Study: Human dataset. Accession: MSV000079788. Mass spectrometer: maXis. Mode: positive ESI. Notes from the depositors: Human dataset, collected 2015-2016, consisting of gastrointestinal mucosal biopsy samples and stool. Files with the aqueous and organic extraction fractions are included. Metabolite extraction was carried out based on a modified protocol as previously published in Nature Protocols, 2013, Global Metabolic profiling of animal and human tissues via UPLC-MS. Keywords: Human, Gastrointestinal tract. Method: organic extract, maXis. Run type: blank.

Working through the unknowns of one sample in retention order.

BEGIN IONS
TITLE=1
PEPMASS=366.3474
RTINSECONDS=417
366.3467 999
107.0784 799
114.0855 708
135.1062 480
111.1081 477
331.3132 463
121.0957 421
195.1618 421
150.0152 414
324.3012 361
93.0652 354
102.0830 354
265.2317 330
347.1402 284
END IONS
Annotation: Losses from the precursor: C3H6 to 324.3012. Low-mass fragments fit 121.0957 C4H13N2O2+. Formula: undetermined. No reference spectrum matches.

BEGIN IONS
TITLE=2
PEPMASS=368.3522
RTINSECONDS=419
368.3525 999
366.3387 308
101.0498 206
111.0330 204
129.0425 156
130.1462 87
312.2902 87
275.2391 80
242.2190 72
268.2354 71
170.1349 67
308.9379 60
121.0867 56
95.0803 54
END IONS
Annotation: Tentative composition C23H46NO2+.

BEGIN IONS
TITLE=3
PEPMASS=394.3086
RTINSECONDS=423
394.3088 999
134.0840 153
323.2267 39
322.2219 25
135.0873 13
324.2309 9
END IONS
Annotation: Formula candidates: C20H45NO4P+, score 0.09. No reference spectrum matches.

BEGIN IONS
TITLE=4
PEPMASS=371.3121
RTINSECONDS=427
101.0596 999 C5H9O2+
111.0437 776 C6H7O2+
129.0541 675 C6H9O3+
369.4274 151
368.4230 134
324.3230 125
147.0640 64 C6H11O4+
269.2616 55
369.2958 55
204.9834 54
140.0294 49
99.9119 48
291.9428 48
209.1539 44
END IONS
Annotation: Tentative composition C22H43O4+. This spectrum alone may not be enough to confirm it.
Possible structures for C22H42O4 [M+H]+ (probability): Di(2-ethylhexyl) adipate, CCCCC(CC)COC(=O)CCCCC(=O)OCC(CC)CCCC: 30% | Dioctyl adipate, CCCCCCCCOC(=O)CCCCC(=O)OCCCCCCCC: 4% | none of these: 66%

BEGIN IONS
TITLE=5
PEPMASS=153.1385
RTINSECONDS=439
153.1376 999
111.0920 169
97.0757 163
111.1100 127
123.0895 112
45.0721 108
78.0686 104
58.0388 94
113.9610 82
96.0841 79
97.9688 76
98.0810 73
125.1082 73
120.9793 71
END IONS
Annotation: Composition C9H17N2+; not identified further.

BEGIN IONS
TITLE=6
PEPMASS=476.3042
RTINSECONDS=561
133.0865 999 C6H13O3+
177.1117 434 C8H17O4+
221.1427 260
460.2815 167
242.9166 123
267.9758 123
184.9485 118
262.9655 118
172.8660 108
311.9228 108
185.9989 103
309.1381 101
459.3131 101
213.0769 100 C10H13O5+
END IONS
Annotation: Tentatively decaethylene glycol, OCCOCCOCCOCCOCCOCCOCCOCCOCCOCCO (C20H42O11, [M+NH4]+).
Possible structures for C20H42O11 [M+NH4]+ (probability): decaethylene glycol, OCCOCCOCCOCCOCCOCCOCCOCCOCCOCCO: 52% | none of these: 48%

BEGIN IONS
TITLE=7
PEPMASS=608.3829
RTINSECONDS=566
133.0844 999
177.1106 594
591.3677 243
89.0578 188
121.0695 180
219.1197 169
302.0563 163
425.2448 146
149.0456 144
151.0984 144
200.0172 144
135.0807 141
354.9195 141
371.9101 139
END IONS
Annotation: Likely HO-PEG13-OH, OCCOCCOCCOCCOCCOCCOCCOCCOCCOCCOCCOCCOCCO (C26H54O14, [M+NH4]+).

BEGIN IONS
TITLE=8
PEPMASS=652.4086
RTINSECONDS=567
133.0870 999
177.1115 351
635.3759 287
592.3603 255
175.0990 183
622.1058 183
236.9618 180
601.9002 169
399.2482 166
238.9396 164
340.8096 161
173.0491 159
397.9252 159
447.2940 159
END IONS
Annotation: Tentative composition C28H62NO15+. Much of the strong signal is not assigned to this ion.

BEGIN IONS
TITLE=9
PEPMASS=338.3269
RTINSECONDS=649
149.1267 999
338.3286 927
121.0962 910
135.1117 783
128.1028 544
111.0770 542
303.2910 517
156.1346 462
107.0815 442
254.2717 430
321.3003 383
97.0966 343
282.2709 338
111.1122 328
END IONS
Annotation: Losses from the precursor: NH3 to 321.3003, H2O + NH3 to 303.2910. Low-mass fragments fit 135.1117 C5H15N2O2+, 121.0962 C4H13N2O2+. Formula: undetermined. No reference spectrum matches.

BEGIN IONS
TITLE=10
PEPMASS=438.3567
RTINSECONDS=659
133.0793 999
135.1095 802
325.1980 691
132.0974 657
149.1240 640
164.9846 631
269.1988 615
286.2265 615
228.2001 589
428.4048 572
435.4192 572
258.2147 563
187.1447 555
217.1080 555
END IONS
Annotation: Tentative composition C26H48NO4+.

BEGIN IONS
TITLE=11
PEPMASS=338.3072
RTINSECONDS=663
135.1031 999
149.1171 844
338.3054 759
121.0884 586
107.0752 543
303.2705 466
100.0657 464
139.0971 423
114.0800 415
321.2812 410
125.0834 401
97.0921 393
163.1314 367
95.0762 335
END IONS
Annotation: Losses from the precursor: NH3 to 321.2812, H2O + NH3 to 303.2705. Formula: undetermined. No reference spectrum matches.

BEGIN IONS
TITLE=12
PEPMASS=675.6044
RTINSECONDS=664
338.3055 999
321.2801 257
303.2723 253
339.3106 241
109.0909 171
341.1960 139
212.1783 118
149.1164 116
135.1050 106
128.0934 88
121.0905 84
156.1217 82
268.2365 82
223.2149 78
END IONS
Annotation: The ion at 338.3055 would be the monomer if this is a proton-bound dimer. Low-mass fragments fit 149.1164 C7H17O3+. Formula: undetermined. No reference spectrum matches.

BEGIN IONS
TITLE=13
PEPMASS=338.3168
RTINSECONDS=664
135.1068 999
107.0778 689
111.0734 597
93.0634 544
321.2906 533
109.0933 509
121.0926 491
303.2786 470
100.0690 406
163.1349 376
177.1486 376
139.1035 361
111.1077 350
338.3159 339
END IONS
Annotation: Losses from the precursor: NH3 to 321.2906, H2O + NH3 to 303.2786. Formula: undetermined. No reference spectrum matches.

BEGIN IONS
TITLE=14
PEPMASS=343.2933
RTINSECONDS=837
240.2323 999 C15H30NO+ loss of C4H9NO2
241.2334 226
183.1710 132
102.0597 98
222.1580 75
266.0789 73
137.0330 70
235.9073 69
240.2719 66
194.9418 64
227.8649 63
107.0513 62
259.8737 62
46.9080 60
END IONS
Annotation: Tentative composition C19H39N2O3+.

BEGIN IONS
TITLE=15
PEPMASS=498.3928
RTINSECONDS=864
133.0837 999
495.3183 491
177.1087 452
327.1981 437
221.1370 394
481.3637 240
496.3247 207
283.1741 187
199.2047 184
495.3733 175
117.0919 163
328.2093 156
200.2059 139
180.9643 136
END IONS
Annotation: Losses from the precursor: NH3 to 481.3637. Low-mass fragments fit 117.0919 C6H13O2+. Formula: undetermined. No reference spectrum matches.

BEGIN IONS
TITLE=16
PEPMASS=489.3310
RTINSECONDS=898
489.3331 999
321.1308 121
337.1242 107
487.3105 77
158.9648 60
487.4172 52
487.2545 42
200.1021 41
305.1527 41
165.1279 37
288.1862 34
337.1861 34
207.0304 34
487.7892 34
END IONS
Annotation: Low-mass fragments fit 165.1279 C11H17O+. Formula: undetermined. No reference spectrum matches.

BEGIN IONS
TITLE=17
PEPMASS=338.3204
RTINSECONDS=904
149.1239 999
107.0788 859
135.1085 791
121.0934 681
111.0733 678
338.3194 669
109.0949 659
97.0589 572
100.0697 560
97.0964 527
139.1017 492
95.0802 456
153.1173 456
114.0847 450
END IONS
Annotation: Formula: undetermined. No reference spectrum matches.

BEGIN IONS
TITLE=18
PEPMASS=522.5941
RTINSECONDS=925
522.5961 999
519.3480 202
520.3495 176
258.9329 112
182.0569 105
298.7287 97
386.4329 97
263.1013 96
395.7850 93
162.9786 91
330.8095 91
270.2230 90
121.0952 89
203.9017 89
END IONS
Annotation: Tentative composition C36H76N+.

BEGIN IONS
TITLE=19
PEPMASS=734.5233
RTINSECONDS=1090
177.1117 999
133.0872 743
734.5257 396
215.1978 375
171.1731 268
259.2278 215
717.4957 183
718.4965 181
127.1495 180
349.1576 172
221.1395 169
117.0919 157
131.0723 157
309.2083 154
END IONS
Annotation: Losses from the precursor: NH3 to 717.4957. Low-mass fragments fit 117.0919 C6H13O2+. Formula candidates: C41H72N3O8+, score 0.09. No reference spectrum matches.

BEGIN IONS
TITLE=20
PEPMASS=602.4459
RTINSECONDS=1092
133.0869 999 C6H13O3+
177.1131 643 C8H17O4+
215.2021 379
171.1747 369 C11H23O+
585.4173 275 C29H61O11+ loss of NH3
117.0921 263
259.2305 233
222.1443 164
602.4413 162 C29H64NO11+ precursor
221.1365 133 C10H21O5+
459.2755 120 C20H43O11+ loss of C9H21N
127.1480 109 C9H19+
209.0140 103
415.2532 103 C18H39O10+ loss of C11H25NO
END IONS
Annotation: Tentative composition C29H64NO11+.

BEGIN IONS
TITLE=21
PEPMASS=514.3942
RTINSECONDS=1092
133.0857 999 C6H13O3+
177.1118 783 C8H17O4+
171.1732 464 C11H23O+
215.2017 306 C13H27O2+
259.2255 246 C15H31O3+
283.1694 209
497.3680 203 C25H53O9+ loss of NH3
371.2342 175
221.1358 152 C10H21O5+
172.1743 148
365.2889 129 C19H41O6+ loss of C6H15NO3
134.0878 107
266.1763 105 C15H24NO3+
497.2753 105
END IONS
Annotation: Tentative composition C25H56NO9+.
Possible structures for C25H52O9 [M+NH4]+ (probability): CCCCCCCCCOCCOCCOCCOCCOCCOCCOCCOCCO: 14% | none of these: 86%

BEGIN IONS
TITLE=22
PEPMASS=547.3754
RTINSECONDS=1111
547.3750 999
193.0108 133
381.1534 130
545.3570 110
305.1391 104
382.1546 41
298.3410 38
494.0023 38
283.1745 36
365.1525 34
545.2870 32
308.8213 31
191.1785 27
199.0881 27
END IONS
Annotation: Formula: undetermined. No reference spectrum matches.

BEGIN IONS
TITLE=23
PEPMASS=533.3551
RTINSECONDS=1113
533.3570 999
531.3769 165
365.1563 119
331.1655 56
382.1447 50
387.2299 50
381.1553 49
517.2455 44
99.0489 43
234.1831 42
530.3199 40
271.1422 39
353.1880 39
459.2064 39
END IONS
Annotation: Formula: undetermined. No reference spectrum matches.

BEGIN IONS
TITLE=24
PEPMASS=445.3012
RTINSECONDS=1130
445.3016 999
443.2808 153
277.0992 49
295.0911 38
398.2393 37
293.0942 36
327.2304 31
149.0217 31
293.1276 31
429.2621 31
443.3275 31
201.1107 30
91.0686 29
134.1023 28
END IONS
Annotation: Formula: undetermined. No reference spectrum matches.

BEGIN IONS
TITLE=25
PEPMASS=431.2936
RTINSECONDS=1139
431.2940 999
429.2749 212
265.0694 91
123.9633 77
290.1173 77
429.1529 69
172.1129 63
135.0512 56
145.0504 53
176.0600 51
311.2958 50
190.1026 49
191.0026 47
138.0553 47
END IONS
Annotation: Low-mass fragments fit 138.0553 C7H8NO2+. Formula: undetermined. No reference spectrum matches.

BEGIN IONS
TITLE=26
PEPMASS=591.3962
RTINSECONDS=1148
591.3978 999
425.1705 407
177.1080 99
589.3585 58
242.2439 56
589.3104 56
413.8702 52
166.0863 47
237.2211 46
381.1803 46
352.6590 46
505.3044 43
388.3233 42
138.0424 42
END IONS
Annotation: Formula: undetermined. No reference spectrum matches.

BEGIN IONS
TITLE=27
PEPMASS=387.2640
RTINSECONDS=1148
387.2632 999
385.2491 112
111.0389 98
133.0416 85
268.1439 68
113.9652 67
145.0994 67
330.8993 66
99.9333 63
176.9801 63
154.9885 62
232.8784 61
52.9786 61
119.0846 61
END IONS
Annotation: Tentative composition C23H35N2O3+.
